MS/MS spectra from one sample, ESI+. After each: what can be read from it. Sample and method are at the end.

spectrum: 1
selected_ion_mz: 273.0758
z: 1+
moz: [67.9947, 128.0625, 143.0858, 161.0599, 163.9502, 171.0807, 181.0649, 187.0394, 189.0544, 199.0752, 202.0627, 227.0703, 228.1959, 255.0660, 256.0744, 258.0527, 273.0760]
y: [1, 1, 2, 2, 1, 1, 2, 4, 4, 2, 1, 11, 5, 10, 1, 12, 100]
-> Tentatively Rubrofusarin, COc1cc(O)c2c(O)c3c(=O)cc(C)oc3cc2c1 or a related isomer (C15H12O5, [M+H]+). Likely class: Naphthopyrans. Observed at 16.8 min.
Peak assignments: m/z 128.0625 C10H8+• | m/z 143.0858 C11H11+ | m/z 161.0599 C10H9O2+ | m/z 171.0807 C12H11O+ | m/z 181.0649 C13H9O+ (C2H4O4 lost) | m/z 187.0394 C11H7O3+ (C4H6O2 lost) | m/z 189.0544 C11H9O3+ (C4H4O2 lost) | m/z 199.0752 C13H11O2+ (C2H2O3 lost) | m/z 227.0703 C14H11O3+ (CH2O2 lost) | m/z 255.0660 C15H11O4+ (H2O lost) | m/z 256.0744 C15H12O4+• | m/z 258.0527 C14H10O5+• | m/z 273.0760 C15H13O5+ precursor

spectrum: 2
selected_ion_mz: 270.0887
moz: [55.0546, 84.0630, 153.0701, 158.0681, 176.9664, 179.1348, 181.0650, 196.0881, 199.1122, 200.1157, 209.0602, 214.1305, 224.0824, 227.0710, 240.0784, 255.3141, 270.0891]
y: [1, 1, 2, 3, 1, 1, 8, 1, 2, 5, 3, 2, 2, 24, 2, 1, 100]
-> Candidate ion formulas, none certain: C12H17NO4P+ (49% of fragment height). Observed at 18.6 min.

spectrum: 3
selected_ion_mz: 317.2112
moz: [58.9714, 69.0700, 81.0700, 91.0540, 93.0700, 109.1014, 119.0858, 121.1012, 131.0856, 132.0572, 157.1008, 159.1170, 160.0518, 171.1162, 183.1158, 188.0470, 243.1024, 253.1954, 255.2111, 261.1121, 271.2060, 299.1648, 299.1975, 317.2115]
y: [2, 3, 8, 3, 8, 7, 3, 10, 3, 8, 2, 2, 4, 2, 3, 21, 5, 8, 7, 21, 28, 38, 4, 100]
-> The ion is C20H29O3+. Observed at 18.1 min.

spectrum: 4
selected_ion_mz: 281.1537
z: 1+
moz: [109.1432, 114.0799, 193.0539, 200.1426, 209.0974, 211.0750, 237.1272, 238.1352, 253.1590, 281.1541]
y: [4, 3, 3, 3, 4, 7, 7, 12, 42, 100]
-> Tentative composition C19H21O2+. Observed at 18.9 min.
Peak assignments: m/z 209.0974 C15H13O+ (C4H8O lost) | m/z 211.0750 C14H11O2+ (C5H10 lost) | m/z 237.1272 C17H17O+ (C2H4O lost) | m/z 238.1352 C17H18O+• | m/z 253.1590 C18H21O+ (CO lost) | m/z 281.1541 C19H21O2+ precursor
Chance of each structure for C19H20O2 [M+H]+: CC12C=CC(=O)C=C1CCC1=C2CCC2(C)C(=O)CC=C12 (0.20) | COc1ccc2c(c1)CCC1=C2CCC2(C)C(=O)C=CC12 (0.09) | COc1ccc2c(c1)CCC1C2=CCC2(C)C(=O)CC=C12 (0.09) | something else (0.62)

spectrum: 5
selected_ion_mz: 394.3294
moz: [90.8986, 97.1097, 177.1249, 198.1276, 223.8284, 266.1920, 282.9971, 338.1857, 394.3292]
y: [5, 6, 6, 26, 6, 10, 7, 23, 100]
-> The ion is C22H45NNaO3+. This ion alone may not settle the call. Observed at 18.5 min.

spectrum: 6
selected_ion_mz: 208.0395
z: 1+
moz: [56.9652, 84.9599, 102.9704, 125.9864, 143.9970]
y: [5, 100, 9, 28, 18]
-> Likely inorganic or metal-containing ion. Observed at 16.1 min.

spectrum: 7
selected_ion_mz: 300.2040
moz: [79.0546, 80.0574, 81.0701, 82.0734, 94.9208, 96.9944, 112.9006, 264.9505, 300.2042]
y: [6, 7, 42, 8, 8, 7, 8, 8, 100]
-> Low-mass fragments fit 81.0701 C6H9+, 79.0546 C6H7+. Observed at 18.1 min.

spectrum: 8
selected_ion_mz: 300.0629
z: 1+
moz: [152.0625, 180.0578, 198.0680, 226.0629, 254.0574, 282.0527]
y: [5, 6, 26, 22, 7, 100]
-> Neutral losses: H2O to 282.0527, C2H2O3 to 226.0629. Candidate ion formulas, none certain: C12H15NO6P+ (100% of fragment height). If right, neutral C12H14NO6P, [M+H]+. Under C12H15NO6P+: peaks explained: 282.0527 C12H13NO5P+, 254.0574 C11H13NO4P+, 226.0629 C10H13NO3P+. Observed at 16.2 min.

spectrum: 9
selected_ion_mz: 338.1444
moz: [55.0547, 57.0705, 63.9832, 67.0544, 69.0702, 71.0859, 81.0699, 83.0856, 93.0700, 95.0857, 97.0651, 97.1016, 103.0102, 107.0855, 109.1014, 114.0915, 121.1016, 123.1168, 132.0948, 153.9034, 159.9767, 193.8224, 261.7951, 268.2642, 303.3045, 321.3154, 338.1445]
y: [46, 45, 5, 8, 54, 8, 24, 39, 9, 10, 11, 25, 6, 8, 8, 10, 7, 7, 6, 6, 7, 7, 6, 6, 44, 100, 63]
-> Low-mass fragments fit 123.1168 C9H15+, 121.1016 C9H13+, 114.0915 C6H12NO+, 109.1014 C8H13+, 107.0855 C8H11+, 97.1016 C7H13+, 97.0651 C6H9O+, 95.0857 C7H11+, 93.0700 C7H9+, 83.0856 C6H11+, 81.0699 C6H9+, 71.0859 C5H11+, 69.0702 C5H9+, 67.0544 C5H7+, 57.0705 C4H9+, 55.0547 C4H7+. Observed at 18.4 min.

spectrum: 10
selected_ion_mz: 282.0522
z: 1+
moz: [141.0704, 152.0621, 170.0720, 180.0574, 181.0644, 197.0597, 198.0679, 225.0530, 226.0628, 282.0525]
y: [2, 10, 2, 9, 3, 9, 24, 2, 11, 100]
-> Low-mass fragments fit 141.0704 C11H9+. Candidate ion formulas, none certain: C12H13NO5P+ (68% of fragment height); C9H13N3NaO4S+ (82% of fragment height). Observed at 16.1 min.

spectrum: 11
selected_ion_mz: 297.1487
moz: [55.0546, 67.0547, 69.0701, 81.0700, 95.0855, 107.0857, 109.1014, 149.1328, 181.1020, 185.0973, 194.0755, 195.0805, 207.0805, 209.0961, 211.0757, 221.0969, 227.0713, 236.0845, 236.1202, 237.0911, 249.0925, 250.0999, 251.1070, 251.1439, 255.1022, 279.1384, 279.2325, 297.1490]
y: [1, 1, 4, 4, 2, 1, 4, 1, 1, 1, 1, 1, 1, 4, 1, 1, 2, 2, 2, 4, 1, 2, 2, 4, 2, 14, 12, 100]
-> Tentatively CC1OCC2=C1C(=O)C(=O)c1c2ccc2c1CCCC2(C)C or a related isomer (C19H20O3, [M+H]+). Observed at 18.3 min.
Peak assignments: m/z 55.0546 C4H7+ | m/z 67.0547 C5H7+ | m/z 69.0701 C5H9+ | m/z 81.0700 C6H9+ | m/z 95.0855 C7H11+ | m/z 107.0857 C8H11+ | m/z 109.1014 C8H13+ | m/z 149.1328 C11H17+ | m/z 181.1020 C14H13+ | m/z 185.0973 C13H13O+ | m/z 195.0805 C14H11O+ | m/z 207.0805 C15H11O+ (C4H10O2 lost) | m/z 209.0961 C15H13O+ (C4H8O2 lost) | m/z 211.0757 C14H11O2+ (C5H10O lost) | m/z 221.0969 C16H13O+ (C3H8O2 lost) | m/z 227.0713 C14H11O3+ (C5H10 lost) | m/z 236.0845 C16H12O2+• | m/z 236.1202 C17H16O+• | m/z 237.0911 C16H13O2+ (C3H8O lost) | m/z 250.0999 C17H14O2+• | m/z 251.1070 C17H15O2+ (C2H6O lost) | m/z 251.1439 C18H19O+ (CH2O2 lost) | m/z 255.1022 C16H15O3+ (C3H6 lost) | m/z 279.1384 C19H19O2+ (H2O lost) | m/z 297.1490 C19H21O3+ precursor
Chance of each structure for C19H20O3 [M+H]+: Cryptotanshinone, CC1COC2=C1C(=O)C(=O)c1c2ccc2c1CCCC2(C)C (0.30) | CC1CC2=C(O1)c1ccc3c(c1C(=O)C2=O)CCCC3(C)C (0.11) | CCC(C)=Cc1c(C)ccc2c1C(=O)C(=O)C1=C2OC(C)C1 (0.09) | CC1OCC2=C1C(=O)C(=O)c1c2ccc2c1CCCC2(C)C (0.07) | CC1CC2=C(O1)C(=O)c1c(ccc3c1CCCC3(C)C)C2=O (0.06) | something else (0.37)

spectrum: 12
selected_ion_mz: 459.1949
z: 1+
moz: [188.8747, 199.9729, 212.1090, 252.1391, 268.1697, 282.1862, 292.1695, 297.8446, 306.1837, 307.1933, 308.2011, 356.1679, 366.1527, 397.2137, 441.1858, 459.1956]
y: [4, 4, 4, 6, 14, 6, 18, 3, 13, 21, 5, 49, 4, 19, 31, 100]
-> Neutral losses: H2O to 441.1858. Candidate ion formulas, none certain: C24H31N2O5S+ (85% of fragment height). If right, neutral C24H30N2O5S, [M+H]+. Under C24H31N2O5S+: main product ions: 441.1858 C24H29N2O4S+, 397.2137 C23H29N2O4+, 366.1527 C22H24NO2S+, 356.1679 C21H26NO2S+, 308.2011 C21H26NO+, 292.1695 C20H22NO+, 282.1862 C19H24NO+, 268.1697 C18H22NO+, 252.1391 C17H18NO+. Observed at 17.8 min.

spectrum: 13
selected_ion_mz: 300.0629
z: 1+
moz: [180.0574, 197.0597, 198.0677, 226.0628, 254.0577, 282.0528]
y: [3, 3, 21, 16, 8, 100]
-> Neutral losses: H2O to 282.0528, C2H2O3 to 226.0628. Candidate ion formulas, none certain: C12H15NO6P+ (78% of fragment height); C9H15N3NaO5S+ (88% of fragment height). If right, neutral C12H14NO6P, [M+H]+. Under C12H15NO6P+: assigned ions: 282.0528 C12H13NO5P+, 254.0577 C11H13NO4P+, 226.0628 C10H13NO3P+. Observed at 17.4 min.

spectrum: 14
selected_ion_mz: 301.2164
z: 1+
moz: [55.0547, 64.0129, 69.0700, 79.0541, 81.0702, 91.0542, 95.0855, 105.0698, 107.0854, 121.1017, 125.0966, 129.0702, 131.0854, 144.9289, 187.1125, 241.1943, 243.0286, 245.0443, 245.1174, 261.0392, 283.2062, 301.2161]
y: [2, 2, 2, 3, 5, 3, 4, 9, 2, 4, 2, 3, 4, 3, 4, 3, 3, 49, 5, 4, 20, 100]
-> The ion is C20H29O2+. Observed at 18.0 min.

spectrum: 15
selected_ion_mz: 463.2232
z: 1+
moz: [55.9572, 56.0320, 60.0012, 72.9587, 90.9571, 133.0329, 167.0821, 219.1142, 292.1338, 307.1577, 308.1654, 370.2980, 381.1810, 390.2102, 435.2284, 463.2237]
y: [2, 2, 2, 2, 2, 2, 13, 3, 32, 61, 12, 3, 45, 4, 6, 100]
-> Candidate ion formulas, none certain: C27H31N2O5+ (67% of fragment height). If right, neutral C27H30N2O5, [M+H]+. Under C27H31N2O5+: assigned ions: 435.2284 C26H31N2O4+, 381.1810 C22H25N2O4+, 308.1654 C20H22NO2+, 292.1338 C19H18NO2+, 219.1142 C12H15N2O2+, 167.0821 C8H11N2O2+. Observed at 16.2 min.

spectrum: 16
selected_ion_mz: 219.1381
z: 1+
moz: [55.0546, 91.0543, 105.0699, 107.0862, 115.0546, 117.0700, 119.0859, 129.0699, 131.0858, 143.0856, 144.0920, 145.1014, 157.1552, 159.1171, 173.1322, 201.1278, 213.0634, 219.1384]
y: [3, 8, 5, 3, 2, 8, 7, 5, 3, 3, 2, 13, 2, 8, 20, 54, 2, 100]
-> Tentatively Pterosin B, Cc1cc2c(c(C)c1CCO)C(=O)C(C)C2 or a related isomer (C14H18O2, [M+H]+). Observed at 16.5 min.
Peak assignments: m/z 55.0546 C4H7+ | m/z 91.0543 C7H7+ | m/z 105.0699 C8H9+ | m/z 107.0862 C8H11+ | m/z 115.0546 C9H7+ | m/z 117.0700 C9H9+ | m/z 119.0859 C9H11+ | m/z 129.0699 C10H9+ (C4H10O2 lost) | m/z 131.0858 C10H11+ (C4H8O2 lost) | m/z 143.0856 C11H11+ (C3H8O2 lost) | m/z 145.1014 C11H13+ (C3H6O2 lost) | m/z 159.1171 C12H15+ (C2H4O2 lost) | m/z 173.1322 C13H17+ (CH2O2 lost) | m/z 201.1278 C14H17O+ (H2O lost) | m/z 219.1384 C14H19O2+ precursor
Chance of each structure for C14H18O2 [M+H]+: Pterosin B, Cc1cc2c(c(C)c1CCO)C(=O)C(C)C2 (0.45) | 5-ethyl-3-hydroxy-3,8-dimethyl-1,2-dihydroazulen-6-one, CCc1cc2c(c(C)cc1=O)CCC2(C)O (0.03) | something else (0.52)

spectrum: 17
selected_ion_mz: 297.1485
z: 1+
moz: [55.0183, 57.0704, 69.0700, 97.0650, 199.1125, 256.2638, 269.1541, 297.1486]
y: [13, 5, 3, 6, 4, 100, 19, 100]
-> Neutral losses: CO to 269.1541. Low-mass fragments fit 97.0650 C6H9O+, 57.0704 C4H9+, 55.0183 C3H3O+. Observed at 19.9 min.

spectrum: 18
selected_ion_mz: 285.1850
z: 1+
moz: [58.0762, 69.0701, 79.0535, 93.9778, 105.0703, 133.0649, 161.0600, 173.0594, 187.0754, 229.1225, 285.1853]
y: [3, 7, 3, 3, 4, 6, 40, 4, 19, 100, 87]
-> Ion C19H25O2+, likely [M+H]+ of C19H24O2; structure open. Observed at 19.0 min.
Peak assignments: m/z 69.0701 C5H9+ | m/z 105.0703 C8H9+ | m/z 133.0649 C9H9O+ | m/z 161.0600 C10H9O2+ | m/z 187.0754 C12H11O2+ (C7H14 lost) | m/z 229.1225 C15H17O2+ (C4H8 lost) | m/z 285.1853 C19H25O2+ precursor
Chance of each structure for C19H24O2 [M+H]+: 3-[4-hydroxy-3,5-bis(3-methylbut-2-enyl)phenyl]prop-2-enal, CC(C)=CCc1cc(C=CC=O)cc(CC=C(C)C)c1O (0.13) | something else (0.87)

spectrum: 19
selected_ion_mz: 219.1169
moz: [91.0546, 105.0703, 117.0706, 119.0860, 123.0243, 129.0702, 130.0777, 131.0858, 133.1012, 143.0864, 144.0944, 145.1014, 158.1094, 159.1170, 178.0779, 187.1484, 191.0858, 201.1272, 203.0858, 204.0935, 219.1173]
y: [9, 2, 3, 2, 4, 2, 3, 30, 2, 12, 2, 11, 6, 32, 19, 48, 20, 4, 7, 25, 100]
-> The ion is C17H15+. Observed at 17.7 min.
Peak assignments: m/z 91.0546 C7H7+ | m/z 105.0703 C8H9+ | m/z 117.0706 C9H9+ | m/z 119.0860 C9H11+ | m/z 129.0702 C10H9+ (C7H6 lost) | m/z 131.0858 C10H11+ (C7H4 lost) | m/z 143.0864 C11H11+ (C6H4 lost) | m/z 178.0779 C14H10+• | m/z 191.0858 C15H11+ (C2H4 lost) | m/z 203.0858 C16H11+ (CH4 lost) | m/z 204.0935 C16H12+• | m/z 219.1173 C17H15+ precursor

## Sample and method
Source: Camellia sinensis
Mass spectrometer: Thermo Q-Exactive Focus
Study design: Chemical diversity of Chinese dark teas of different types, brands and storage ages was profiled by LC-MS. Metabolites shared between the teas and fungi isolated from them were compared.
Material: dark tea leaves
Project: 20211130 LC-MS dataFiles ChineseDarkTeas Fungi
Keywords: Chinese dark teas, fungi
